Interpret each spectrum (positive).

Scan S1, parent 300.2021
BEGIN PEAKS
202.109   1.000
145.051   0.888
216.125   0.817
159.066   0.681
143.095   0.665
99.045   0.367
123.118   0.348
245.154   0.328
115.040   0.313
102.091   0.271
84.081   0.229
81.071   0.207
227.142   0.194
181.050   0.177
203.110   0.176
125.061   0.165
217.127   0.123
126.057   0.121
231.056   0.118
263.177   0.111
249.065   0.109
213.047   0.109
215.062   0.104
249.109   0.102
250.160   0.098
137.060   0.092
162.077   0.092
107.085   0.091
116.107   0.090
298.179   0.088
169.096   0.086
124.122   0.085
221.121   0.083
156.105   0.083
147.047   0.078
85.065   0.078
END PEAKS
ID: Low-mass fragments fit 123.118 C9H15+, 84.081 C5H10N+, 81.071 C6H9+. Often a marker: 84.081 (lysine or pipecolate immonium); isomers are possible. Retention 171 s.

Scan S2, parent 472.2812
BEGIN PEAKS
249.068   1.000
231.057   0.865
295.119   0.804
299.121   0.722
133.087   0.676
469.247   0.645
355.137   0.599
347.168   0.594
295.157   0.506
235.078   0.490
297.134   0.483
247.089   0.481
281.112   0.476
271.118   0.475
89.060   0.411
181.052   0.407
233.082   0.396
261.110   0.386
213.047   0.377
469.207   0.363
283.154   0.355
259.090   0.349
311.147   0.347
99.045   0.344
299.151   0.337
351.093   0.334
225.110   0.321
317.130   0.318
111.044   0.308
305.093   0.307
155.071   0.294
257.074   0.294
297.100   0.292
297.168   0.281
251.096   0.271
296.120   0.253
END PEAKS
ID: Best ion formula, uncertain: C20H42NO11+. A better scan would help confirm this. Retention 177 s.

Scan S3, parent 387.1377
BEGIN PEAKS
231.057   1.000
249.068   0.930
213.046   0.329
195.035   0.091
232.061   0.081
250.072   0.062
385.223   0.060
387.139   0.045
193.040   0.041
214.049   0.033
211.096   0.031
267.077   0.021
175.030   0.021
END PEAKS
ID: Likely metal adduct ion. (p = 0.60). Retention 178 s.

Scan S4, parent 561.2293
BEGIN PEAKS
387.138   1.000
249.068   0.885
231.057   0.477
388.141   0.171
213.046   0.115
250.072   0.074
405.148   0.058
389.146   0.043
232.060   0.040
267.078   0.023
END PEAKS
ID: Candidate ion formulas, none certain: C24H37N2O13+ 0.09. Retention 180 s.

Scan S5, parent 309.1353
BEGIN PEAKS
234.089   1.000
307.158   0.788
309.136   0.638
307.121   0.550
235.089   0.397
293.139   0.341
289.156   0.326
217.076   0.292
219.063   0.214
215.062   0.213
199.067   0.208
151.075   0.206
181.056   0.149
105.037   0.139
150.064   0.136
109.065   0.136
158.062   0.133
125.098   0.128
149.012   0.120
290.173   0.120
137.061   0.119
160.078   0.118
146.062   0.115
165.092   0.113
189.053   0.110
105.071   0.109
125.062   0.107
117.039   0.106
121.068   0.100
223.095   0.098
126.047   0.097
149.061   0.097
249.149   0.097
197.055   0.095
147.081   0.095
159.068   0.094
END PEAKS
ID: Low-mass fragments fit 125.062 C7H9O2+. Retention 182 s.

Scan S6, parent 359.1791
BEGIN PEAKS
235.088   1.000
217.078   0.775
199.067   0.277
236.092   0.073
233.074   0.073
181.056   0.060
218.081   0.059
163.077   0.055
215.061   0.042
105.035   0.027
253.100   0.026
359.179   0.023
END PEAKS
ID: Candidate ion formulas, none certain: C20H24FN2O3+ 0.12. Retention 183 s.

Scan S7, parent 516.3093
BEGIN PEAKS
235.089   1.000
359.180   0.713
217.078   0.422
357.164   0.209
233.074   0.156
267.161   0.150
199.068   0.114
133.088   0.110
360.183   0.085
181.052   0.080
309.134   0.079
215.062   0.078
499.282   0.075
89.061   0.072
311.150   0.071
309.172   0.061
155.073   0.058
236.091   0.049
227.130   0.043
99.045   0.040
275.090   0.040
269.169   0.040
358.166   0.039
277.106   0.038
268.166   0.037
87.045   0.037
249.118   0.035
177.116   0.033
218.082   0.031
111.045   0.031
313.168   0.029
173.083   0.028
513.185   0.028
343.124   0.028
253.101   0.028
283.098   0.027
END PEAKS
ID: The ion is C22H46NO12+. Some main peaks are unassigned, so the spectrum may be mixed. Retention 185 s.

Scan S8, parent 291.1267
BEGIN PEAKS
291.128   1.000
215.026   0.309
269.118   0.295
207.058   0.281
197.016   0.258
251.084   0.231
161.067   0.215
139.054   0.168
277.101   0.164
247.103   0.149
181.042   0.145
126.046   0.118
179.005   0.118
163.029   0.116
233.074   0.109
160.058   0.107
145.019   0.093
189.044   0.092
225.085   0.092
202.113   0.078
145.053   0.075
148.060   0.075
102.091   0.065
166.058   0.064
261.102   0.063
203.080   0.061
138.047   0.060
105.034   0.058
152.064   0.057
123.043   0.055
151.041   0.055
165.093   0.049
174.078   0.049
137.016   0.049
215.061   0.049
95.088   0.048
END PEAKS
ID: Unknown. Retention 189 s.

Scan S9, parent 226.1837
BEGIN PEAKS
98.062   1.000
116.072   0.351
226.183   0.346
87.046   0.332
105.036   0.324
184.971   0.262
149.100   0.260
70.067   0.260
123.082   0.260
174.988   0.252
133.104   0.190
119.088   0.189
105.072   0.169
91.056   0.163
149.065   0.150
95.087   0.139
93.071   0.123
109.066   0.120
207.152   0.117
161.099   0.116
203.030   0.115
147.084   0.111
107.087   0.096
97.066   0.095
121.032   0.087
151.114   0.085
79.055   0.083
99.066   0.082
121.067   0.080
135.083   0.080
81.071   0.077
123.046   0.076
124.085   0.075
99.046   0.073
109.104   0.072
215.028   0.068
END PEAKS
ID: Low-mass fragments fit 123.082 C8H11O+, 116.072 C5H10NO2+, 107.087 C8H11+, 95.087 C7H11+, 87.046 C4H7O2+, 81.071 C6H9+, 70.067 C4H8N+. Often a marker: 70.067 (proline immonium); isomers are possible. Retention 190 s.

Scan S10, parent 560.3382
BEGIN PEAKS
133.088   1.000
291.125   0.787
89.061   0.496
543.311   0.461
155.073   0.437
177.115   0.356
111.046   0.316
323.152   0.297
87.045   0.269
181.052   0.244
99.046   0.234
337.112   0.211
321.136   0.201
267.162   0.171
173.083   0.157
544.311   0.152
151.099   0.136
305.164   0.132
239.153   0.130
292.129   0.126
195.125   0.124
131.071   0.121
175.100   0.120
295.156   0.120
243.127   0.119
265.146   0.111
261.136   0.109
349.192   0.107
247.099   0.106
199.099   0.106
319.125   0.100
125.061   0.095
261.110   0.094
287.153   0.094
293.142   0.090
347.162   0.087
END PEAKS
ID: Mass differences fit NH3 to 543.311. Low-mass fragments fit 89.061 C4H9O2+, 87.045 C4H7O2+. Often a marker: 89.061 (polyethylene glycol unit); isomers are possible. Retention 191 s.

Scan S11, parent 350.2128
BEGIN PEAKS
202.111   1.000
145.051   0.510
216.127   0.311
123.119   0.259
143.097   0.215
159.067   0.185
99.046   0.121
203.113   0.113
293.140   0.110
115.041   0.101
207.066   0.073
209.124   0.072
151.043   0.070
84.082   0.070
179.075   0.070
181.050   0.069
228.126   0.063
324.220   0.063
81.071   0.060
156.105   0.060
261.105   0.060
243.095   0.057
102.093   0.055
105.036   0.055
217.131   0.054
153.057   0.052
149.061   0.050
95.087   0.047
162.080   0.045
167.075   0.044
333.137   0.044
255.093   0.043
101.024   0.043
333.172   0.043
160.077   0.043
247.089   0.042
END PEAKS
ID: Low-mass fragments fit 99.046 C5H7O2+, 84.082 C5H10N+, 81.071 C6H9+. Retention 191 s.

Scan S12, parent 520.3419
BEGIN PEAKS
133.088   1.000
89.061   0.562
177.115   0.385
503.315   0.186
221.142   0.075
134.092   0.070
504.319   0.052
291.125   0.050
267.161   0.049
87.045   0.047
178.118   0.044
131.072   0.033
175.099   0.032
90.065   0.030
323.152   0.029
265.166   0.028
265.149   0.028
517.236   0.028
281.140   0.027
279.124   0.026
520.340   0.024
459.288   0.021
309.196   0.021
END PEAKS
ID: Candidate ion formulas, none certain: C28H46N3O6+ 0.12. Mass differences fit NH3 to 503.315. Low-mass fragments fit 89.061 C4H9O2+. Often a marker: 89.061 (polyethylene glycol unit); isomers are possible. Retention 191 s.

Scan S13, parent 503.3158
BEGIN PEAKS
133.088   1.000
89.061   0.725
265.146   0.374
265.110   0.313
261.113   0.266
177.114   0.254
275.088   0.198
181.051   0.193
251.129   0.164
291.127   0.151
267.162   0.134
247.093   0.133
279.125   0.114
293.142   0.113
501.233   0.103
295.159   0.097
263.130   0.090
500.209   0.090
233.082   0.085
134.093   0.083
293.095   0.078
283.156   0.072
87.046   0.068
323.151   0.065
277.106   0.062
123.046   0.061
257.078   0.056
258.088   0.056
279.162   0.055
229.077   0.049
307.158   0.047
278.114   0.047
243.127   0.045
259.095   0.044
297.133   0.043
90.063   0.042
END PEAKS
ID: Candidate ion formulas, none certain: C25H47N2O6S+ 0.13. Low-mass fragments fit 89.061 C4H9O2+, 87.046 C4H7O2+. Often a marker: 89.061 (polyethylene glycol unit); isomers are possible. Retention 193 s.

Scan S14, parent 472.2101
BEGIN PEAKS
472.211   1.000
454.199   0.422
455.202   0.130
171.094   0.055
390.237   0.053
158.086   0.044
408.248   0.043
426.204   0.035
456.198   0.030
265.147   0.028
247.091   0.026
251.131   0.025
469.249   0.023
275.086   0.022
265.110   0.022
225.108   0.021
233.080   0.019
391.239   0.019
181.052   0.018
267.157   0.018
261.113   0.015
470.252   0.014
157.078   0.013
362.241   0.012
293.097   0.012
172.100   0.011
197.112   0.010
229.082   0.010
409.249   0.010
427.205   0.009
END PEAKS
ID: Candidate ion formulas, none certain: C25H34N3O2S2+ 0.16. Mass differences fit H2O to 454.199. Retention 193 s.

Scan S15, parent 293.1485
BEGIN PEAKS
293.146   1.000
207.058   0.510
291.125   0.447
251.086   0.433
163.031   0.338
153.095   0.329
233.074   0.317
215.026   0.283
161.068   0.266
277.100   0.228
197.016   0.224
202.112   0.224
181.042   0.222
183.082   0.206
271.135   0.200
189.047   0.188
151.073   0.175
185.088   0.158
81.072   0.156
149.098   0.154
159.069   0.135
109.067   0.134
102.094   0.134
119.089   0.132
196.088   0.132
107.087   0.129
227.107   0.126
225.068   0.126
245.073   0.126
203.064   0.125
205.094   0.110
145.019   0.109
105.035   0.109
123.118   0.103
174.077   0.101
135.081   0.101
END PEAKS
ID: Low-mass fragments fit 123.118 C9H15+, 109.067 C7H9O+, 107.087 C8H11+. Retention 199 s.

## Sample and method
Source: Homo sapiens
Mass spectrometer: impact
Sample: extract: methanol-water (1:1); material: feces; method: C18 reverse phase, positive ESI, Bruker Maxis Impact; clinical group: healthy
Project: SEED Grants - - Fecal
Tags: GNPS, SEED Grants, Metabolomics, Fecal
